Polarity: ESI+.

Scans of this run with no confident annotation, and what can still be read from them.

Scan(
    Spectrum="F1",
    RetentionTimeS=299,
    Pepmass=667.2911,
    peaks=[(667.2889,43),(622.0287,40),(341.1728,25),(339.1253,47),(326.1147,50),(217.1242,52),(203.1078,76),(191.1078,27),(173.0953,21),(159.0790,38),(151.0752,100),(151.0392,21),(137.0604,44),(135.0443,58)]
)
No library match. No confident formula. Low-mass fragments fit 137.0604 C8H9O2+.

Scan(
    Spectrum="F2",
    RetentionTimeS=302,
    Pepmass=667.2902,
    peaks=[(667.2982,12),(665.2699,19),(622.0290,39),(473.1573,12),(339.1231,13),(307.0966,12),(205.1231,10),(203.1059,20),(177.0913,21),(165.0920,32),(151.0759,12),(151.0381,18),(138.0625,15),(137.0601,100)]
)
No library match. No confident formula. Low-mass fragments fit 151.0759 C9H11O2+, 137.0601 C8H9O2+.

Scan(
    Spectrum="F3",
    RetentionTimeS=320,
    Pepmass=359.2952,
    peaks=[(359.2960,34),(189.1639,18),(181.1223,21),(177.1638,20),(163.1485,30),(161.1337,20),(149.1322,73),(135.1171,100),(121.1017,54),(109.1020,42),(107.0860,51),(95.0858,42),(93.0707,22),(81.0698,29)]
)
[M+H-H2O]+ of C24H40O3; best candidate, uncertain: Lithocholic acid, CC(CCC(=O)O)C1CCC2C3CCC4CC(O)CCC4(C)C3CCC12C. Likely class: Steroids and steroid derivatives. (p = 0.60).
Peak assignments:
  m/z 81.0698 C6H9+
  m/z 93.0707 C7H9+
  m/z 95.0858 C7H11+
  m/z 107.0860 C8H11+
  m/z 109.1020 C8H13+
  m/z 121.1017 C9H13+
  m/z 135.1171 C10H15+
  m/z 149.1322 C11H17+
  m/z 163.1485 C12H19+
  m/z 177.1638 C13H21+
  m/z 181.1223 C11H17O2+
  m/z 189.1639 C14H21+
  m/z 359.2960 C24H39O2+ precursor
Structure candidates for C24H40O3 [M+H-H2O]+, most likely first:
  Lithocholic acid, CC(CCC(=O)O)C1CCC2C3CCC4CC(O)CCC4(C)C3CCC12C, p=60%
  CC(CCC(=O)O)C1CCC2C3CCC4CCCC(O)C4(C)C3CCC12C, p=4%
  7alpha-Hydroxy-5beta-cholan-24-oic Acid, CC(CCC(=O)O)C1CCC2C3C(O)CC4CCCCC4(C)C3CCC12C, p=3%
  not listed, p=33%

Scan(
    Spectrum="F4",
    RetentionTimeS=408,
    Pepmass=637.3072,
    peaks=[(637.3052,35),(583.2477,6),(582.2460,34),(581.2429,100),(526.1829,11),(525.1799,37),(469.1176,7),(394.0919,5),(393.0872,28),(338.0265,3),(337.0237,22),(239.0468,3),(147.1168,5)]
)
Tentative composition C33H51O8P2+. (p = 0.58).
Peak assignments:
  m/z 147.1168 C11H15+
  m/z 337.0237 C11H15O8P2+
  m/z 393.0872 C15H23O8P2+
  m/z 469.1176 C21H27O8P2+
  m/z 525.1799 C25H35O8P2+
  m/z 581.2429 C29H43O8P2+ loss of C4H8
  m/z 637.3052 C33H51O8P2+ precursor
Structure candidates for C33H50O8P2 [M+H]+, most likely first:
  CC(C)(C)c1ccc(OP2(=O)OCC3(CO2)COP(=O)(Oc2ccc(C(C)(C)C)cc2C(C)(C)C)OC3)c(C(C)(C)C)c1, p=47%
  not listed, p=53%

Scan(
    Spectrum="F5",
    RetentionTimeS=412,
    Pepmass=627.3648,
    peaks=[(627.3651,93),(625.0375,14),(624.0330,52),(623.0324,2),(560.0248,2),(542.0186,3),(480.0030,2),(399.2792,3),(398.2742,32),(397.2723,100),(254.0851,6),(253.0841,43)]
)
Tentative composition C38H52NaO6+. (p = 0.53).
Peak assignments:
  m/z 253.0841 C14H14NaO3+
  m/z 397.2723 C24H38NaO3+
  m/z 627.3651 C38H52NaO6+ precursor

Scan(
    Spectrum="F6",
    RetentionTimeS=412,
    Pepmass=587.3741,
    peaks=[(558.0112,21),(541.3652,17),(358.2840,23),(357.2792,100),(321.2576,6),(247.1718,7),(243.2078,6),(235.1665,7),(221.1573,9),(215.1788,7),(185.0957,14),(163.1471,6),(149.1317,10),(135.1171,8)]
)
Tentative composition C38H51O5+. Another ion of the same compound would help confirm this. (p = 0.83).
Peak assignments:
  m/z 135.1171 C10H15+
  m/z 149.1317 C11H17+
  m/z 185.0957 C13H13O+
  m/z 215.1788 C16H23+
  m/z 321.2576 C24H33+
  m/z 357.2792 C24H37O2+

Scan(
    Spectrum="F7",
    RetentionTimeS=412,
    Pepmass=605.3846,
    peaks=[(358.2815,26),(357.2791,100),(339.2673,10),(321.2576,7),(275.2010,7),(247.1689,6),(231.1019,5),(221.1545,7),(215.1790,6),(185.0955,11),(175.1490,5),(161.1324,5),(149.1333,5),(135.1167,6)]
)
C38H53O6+; most likely C38H52O6 as [M+H]+. No structure assigned. (p = 0.86).
Peak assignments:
  m/z 135.1167 C10H15+
  m/z 149.1333 C11H17+
  m/z 161.1324 C12H17+
  m/z 175.1490 C13H19+
  m/z 185.0955 C13H13O+
  m/z 215.1790 C16H23+
  m/z 221.1545 C14H21O2+
  m/z 231.1019 C14H15O3+
  m/z 247.1689 C16H23O2+
  m/z 275.2010 C18H27O2+
  m/z 321.2576 C24H33+
  m/z 357.2791 C24H37O2+
Structure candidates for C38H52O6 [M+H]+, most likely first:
  COc1ccc2cc(C(C)C(=O)OC3CCC4(C)C(CCC5C4CC(O)C4(C)C(C(C)CCC(=O)O)CCC54)C3)ccc2c1 (in silico), p=17%
  not listed, p=83%

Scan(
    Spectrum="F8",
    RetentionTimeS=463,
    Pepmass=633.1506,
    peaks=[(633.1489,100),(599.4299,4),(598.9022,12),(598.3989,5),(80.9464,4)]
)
Likely siloxane background ion. This scan alone may not settle the call. (p = 0.93)

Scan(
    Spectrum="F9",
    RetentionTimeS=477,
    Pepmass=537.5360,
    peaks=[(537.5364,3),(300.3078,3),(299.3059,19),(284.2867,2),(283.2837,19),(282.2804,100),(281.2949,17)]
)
Tentatively N-[2-(hexadecanoylamino)ethyl]hexadecanamide, CCCCCCCCCCCCCCCC(=O)NCCNC(=O)CCCCCCCCCCCCCCC or a related isomer (C34H68N2O2, [M+H]+). Likely class: Fatty Acyls. (p = 0.68).
Peak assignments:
  m/z 281.2949 C18H37N2+
  m/z 282.2804 C18H36NO+
  m/z 299.3059 C18H39N2O+
  m/z 537.5364 C34H69N2O2+ precursor
Structure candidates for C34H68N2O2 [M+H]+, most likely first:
  N-[2-(hexadecanoylamino)ethyl]hexadecanamide, CCCCCCCCCCCCCCCC(=O)NCCNC(=O)CCCCCCCCCCCCCCC, p=68%
  not listed, p=32%

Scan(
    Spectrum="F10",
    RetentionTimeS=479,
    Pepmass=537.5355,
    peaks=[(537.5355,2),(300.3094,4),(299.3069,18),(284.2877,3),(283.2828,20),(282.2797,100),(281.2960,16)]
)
Tentatively N-[2-(hexadecanoylamino)ethyl]hexadecanamide, CCCCCCCCCCCCCCCC(=O)NCCNC(=O)CCCCCCCCCCCCCCC or a related isomer (C34H68N2O2, [M+H]+). Likely class: Fatty Acyls. (p = 0.68).
Peak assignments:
  m/z 281.2960 C18H37N2+
  m/z 282.2797 C18H36NO+
  m/z 299.3069 C18H39N2O+
  m/z 537.5355 C34H69N2O2+ precursor
Structure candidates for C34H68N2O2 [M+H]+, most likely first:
  N-[2-(hexadecanoylamino)ethyl]hexadecanamide, CCCCCCCCCCCCCCCC(=O)NCCNC(=O)CCCCCCCCCCCCCCC, p=68%
  not listed, p=32%

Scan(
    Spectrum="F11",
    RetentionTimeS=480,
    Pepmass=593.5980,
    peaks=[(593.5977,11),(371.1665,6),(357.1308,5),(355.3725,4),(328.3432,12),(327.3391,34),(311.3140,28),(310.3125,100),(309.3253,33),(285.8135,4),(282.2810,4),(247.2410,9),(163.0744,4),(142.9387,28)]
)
Composition C38H77N2O2+; not identified further. This scan alone may not settle the call.

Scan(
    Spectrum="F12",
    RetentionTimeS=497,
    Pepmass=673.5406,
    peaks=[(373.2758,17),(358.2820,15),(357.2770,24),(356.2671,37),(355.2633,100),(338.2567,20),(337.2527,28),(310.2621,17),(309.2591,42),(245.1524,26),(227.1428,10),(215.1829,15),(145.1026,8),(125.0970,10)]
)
Composition C42H73O6+; not identified further. This scan alone may not settle the call.

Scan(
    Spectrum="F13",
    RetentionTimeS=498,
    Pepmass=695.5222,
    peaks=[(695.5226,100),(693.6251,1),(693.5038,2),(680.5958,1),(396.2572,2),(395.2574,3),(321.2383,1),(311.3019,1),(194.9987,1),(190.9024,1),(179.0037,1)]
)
Tentative composition C42H72NaO6+. This scan alone may not settle the call.

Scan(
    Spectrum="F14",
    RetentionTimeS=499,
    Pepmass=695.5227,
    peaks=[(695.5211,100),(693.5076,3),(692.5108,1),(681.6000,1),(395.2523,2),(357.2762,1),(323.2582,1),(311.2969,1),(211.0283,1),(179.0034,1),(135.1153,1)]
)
Tentative composition C42H72NaO6+. This scan alone may not settle the call.

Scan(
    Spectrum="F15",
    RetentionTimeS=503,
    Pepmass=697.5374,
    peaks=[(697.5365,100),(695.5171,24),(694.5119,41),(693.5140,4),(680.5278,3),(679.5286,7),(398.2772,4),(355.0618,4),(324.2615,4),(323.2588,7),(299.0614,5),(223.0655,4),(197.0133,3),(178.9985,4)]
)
Likely inorganic or metal-containing ion. (p = 0.80)

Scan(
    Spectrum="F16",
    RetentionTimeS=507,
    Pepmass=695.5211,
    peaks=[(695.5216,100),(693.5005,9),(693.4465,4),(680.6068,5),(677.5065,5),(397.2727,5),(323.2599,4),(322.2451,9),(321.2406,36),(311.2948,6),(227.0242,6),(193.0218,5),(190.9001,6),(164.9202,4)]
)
Tentative composition C42H72NaO6+. This scan alone may not settle the call.

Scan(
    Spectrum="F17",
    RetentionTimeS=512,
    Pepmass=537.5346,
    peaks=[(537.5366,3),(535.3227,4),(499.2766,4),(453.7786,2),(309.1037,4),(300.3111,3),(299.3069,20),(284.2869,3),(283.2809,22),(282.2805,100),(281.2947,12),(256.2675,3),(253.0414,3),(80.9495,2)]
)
Composition C34H69N2O2+; not identified further. This scan alone may not settle the call.

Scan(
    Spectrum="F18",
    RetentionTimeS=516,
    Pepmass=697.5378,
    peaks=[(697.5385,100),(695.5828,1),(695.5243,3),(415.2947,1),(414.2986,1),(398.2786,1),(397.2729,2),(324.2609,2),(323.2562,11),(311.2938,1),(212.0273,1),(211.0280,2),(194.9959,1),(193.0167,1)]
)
C42H74NaO6+; most likely C42H74O6 as [M+Na]+. No structure assigned. Likely class: Steroids and steroid derivatives. (p = 0.77).
Peak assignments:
  m/z 311.2938 C20H39O2+
  m/z 323.2562 C18H36NaO3+
  m/z 397.2729 C24H38NaO3+
  m/z 697.5385 C42H74NaO6+ precursor
Structure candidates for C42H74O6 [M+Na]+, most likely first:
  CCCCCCC(O)CCCCCCCCCCC(=O)OC1CCC2(C)C(CCC3C2CC(O)C2(C)C(C(C)CCC(=O)O)CCC32)C1 (in silico), p=14%
  CCCCCCC(O)CCCCCCCCCCC(=O)OC1CCC2(C)C(C1)CC(O)C1C2CCC2(C)C(C(C)CCC(=O)O)CCC12 (in silico), p=4%
  not listed, p=82%

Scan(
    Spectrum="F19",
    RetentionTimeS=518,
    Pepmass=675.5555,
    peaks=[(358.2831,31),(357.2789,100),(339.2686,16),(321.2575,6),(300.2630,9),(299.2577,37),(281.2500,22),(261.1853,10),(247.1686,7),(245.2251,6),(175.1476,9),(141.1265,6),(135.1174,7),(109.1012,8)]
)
Tentative composition C42H75O6+. Likely class: Steroids and steroid derivatives. This scan alone may not settle the call. (p = 0.89).
Peak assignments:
  m/z 109.1012 C8H13+
  m/z 135.1174 C10H15+
  m/z 175.1476 C13H19+
  m/z 247.1686 C16H23O2+
  m/z 261.1853 C17H25O2+
  m/z 299.2577 C18H35O3+
  m/z 321.2575 C24H33+
  m/z 339.2686 C24H35O+
  m/z 357.2789 C24H37O2+

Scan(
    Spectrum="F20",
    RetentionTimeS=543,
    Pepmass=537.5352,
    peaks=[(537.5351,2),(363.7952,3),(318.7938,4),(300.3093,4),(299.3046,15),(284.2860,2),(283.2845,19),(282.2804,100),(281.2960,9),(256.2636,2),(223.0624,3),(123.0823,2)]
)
Tentatively N-[2-(hexadecanoylamino)ethyl]hexadecanamide, CCCCCCCCCCCCCCCC(=O)NCCNC(=O)CCCCCCCCCCCCCCC or a related isomer (C34H68N2O2, [M+H]+). Likely class: Fatty Acyls. This scan alone may not settle the call. (p = 0.59).
Peak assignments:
  m/z 281.2960 C18H37N2+
  m/z 282.2804 C18H36NO+
  m/z 537.5351 C34H69N2O2+ precursor
Structure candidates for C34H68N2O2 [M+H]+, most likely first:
  N-[2-(hexadecanoylamino)ethyl]hexadecanamide, CCCCCCCCCCCCCCCC(=O)NCCNC(=O)CCCCCCCCCCCCCCC, p=59%
  not listed, p=41%

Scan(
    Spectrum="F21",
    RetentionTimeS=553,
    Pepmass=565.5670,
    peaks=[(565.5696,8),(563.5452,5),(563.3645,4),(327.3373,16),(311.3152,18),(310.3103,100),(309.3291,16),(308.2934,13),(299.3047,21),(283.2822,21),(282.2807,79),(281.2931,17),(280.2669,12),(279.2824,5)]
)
Composition C36H73N2O2+; not identified further. This scan alone may not settle the call.

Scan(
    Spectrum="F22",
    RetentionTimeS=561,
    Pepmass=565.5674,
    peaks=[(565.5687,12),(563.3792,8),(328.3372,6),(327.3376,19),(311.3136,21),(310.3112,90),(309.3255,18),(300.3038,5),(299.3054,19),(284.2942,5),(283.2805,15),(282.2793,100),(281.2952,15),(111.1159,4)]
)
[M+H]+ of C36H72N2O2; probably N-[2-(hexadecanoylamino)ethyl]octadecanamide, CCCCCCCCCCCCCCCCCC(=O)NCCNC(=O)CCCCCCCCCCCCCCC or a near isomer. Likely class: Fatty Acyls. (p = 0.73).
Peak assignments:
  m/z 281.2952 C18H37N2+
  m/z 282.2793 C18H36NO+
  m/z 284.2942 C18H38NO+
  m/z 299.3054 C18H39N2O+
  m/z 310.3112 C20H40NO+
  m/z 327.3376 C20H43N2O+
  m/z 565.5687 C36H73N2O2+ precursor
Structure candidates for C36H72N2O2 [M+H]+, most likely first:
  N-[2-(hexadecanoylamino)ethyl]octadecanamide, CCCCCCCCCCCCCCCCCC(=O)NCCNC(=O)CCCCCCCCCCCCCCC, p=73%
  not listed, p=27%

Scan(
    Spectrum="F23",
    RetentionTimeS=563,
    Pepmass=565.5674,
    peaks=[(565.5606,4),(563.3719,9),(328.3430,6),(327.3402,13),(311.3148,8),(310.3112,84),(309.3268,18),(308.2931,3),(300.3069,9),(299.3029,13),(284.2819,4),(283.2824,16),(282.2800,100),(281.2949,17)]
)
[M+H]+ of C36H72N2O2; probably N-[2-(hexadecanoylamino)ethyl]octadecanamide, CCCCCCCCCCCCCCCCCC(=O)NCCNC(=O)CCCCCCCCCCCCCCC or a near isomer. Likely class: Fatty Acyls. (p = 0.73).
Peak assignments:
  m/z 281.2949 C18H37N2+
  m/z 282.2800 C18H36NO+
  m/z 309.3268 C20H41N2+
  m/z 310.3112 C20H40NO+
  m/z 565.5606 C36H73N2O2+ precursor
Structure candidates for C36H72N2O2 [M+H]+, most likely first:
  N-[2-(hexadecanoylamino)ethyl]octadecanamide, CCCCCCCCCCCCCCCCCC(=O)NCCNC(=O)CCCCCCCCCCCCCCC, p=73%
  not listed, p=27%

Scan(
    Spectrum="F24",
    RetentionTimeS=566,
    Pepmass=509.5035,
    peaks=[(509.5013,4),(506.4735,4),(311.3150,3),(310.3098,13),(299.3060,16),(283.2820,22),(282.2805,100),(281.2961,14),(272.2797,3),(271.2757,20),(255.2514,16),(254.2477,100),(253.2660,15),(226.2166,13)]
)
Tentatively N-[2-(tetradecanoylamino)ethyl]hexadecanamide, CCCCCCCCCCCCCCCC(=O)NCCNC(=O)CCCCCCCCCCCCC or a related isomer (C32H64N2O2, [M+H]+).

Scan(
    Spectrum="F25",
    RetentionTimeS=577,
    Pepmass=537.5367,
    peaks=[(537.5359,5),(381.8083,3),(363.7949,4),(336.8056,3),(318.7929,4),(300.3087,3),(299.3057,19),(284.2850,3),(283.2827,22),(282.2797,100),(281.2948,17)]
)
Tentatively N-[2-(hexadecanoylamino)ethyl]hexadecanamide, CCCCCCCCCCCCCCCC(=O)NCCNC(=O)CCCCCCCCCCCCCCC or a related isomer (C34H68N2O2, [M+H]+). Likely class: Fatty Acyls. (p = 0.64).
Peak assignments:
  m/z 281.2948 C18H37N2+
  m/z 282.2797 C18H36NO+
  m/z 299.3057 C18H39N2O+
  m/z 537.5359 C34H69N2O2+ precursor
Structure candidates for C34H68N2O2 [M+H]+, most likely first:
  N-[2-(hexadecanoylamino)ethyl]hexadecanamide, CCCCCCCCCCCCCCCC(=O)NCCNC(=O)CCCCCCCCCCCCCCC, p=64%
  not listed, p=36%

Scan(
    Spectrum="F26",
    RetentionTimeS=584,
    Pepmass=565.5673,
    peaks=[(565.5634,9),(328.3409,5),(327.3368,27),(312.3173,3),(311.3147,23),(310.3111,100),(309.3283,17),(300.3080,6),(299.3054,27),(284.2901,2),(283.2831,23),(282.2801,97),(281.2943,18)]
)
[M+H]+ of C36H72N2O2; probably N-[2-(hexadecanoylamino)ethyl]octadecanamide, CCCCCCCCCCCCCCCCCC(=O)NCCNC(=O)CCCCCCCCCCCCCCC or a near isomer. Likely class: Fatty Acyls. (p = 0.73).
Peak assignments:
  m/z 282.2801 C18H36NO+
  m/z 299.3054 C18H39N2O+
  m/z 310.3111 C20H40NO+
  m/z 327.3368 C20H43N2O+
  m/z 565.5634 C36H73N2O2+ precursor
Structure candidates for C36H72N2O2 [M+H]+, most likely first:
  N-[2-(hexadecanoylamino)ethyl]octadecanamide, CCCCCCCCCCCCCCCCCC(=O)NCCNC(=O)CCCCCCCCCCCCCCC, p=73%
  not listed, p=27%

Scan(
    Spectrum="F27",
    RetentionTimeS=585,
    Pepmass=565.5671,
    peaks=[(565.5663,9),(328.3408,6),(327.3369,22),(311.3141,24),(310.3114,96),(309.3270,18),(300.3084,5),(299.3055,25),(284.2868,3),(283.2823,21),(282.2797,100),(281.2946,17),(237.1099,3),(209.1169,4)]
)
[M+H]+ of C36H72N2O2; probably N-[2-(hexadecanoylamino)ethyl]octadecanamide, CCCCCCCCCCCCCCCCCC(=O)NCCNC(=O)CCCCCCCCCCCCCCC or a near isomer. Likely class: Fatty Acyls. (p = 0.73).
Peak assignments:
  m/z 281.2946 C18H37N2+
  m/z 282.2797 C18H36NO+
  m/z 299.3055 C18H39N2O+
  m/z 309.3270 C20H41N2+
  m/z 310.3114 C20H40NO+
  m/z 327.3369 C20H43N2O+
  m/z 565.5663 C36H73N2O2+ precursor
Structure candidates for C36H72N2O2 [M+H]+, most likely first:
  N-[2-(hexadecanoylamino)ethyl]octadecanamide, CCCCCCCCCCCCCCCCCC(=O)NCCNC(=O)CCCCCCCCCCCCCCC, p=73%
  not listed, p=27%

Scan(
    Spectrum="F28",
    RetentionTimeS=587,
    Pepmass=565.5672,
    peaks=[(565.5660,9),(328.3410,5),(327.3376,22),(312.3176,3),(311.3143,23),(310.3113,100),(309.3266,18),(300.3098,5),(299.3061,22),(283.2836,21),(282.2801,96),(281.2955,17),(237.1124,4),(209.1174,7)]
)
[M+H]+ of C36H72N2O2; probably N-[2-(hexadecanoylamino)ethyl]octadecanamide, CCCCCCCCCCCCCCCCCC(=O)NCCNC(=O)CCCCCCCCCCCCCCC or a near isomer. Likely class: Fatty Acyls. (p = 0.73).
Peak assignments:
  m/z 281.2955 C18H37N2+
  m/z 282.2801 C18H36NO+
  m/z 299.3061 C18H39N2O+
  m/z 309.3266 C20H41N2+
  m/z 310.3113 C20H40NO+
  m/z 327.3376 C20H43N2O+
  m/z 565.5660 C36H73N2O2+ precursor
Structure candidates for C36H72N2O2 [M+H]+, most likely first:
  N-[2-(hexadecanoylamino)ethyl]octadecanamide, CCCCCCCCCCCCCCCCCC(=O)NCCNC(=O)CCCCCCCCCCCCCCC, p=73%
  not listed, p=27%

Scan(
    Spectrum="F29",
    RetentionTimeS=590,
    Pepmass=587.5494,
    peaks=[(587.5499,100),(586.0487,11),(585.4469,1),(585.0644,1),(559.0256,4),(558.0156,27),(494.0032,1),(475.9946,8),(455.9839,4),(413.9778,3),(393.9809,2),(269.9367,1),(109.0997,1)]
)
Composition C36H72N2NaO2+; not identified further. Another ion of the same compound would help confirm this.
